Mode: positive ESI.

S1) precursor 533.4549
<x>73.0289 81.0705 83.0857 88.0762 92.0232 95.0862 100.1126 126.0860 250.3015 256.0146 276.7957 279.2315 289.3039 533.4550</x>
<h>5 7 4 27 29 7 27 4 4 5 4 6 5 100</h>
The ion is C32H62NaO4+. Another ion of the same compound would help confirm this. RT = 9.3 min

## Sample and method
Acquired on: Q-Exactive MS
Study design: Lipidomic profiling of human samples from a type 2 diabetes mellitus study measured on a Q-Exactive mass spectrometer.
Run type: pooled QC
Title: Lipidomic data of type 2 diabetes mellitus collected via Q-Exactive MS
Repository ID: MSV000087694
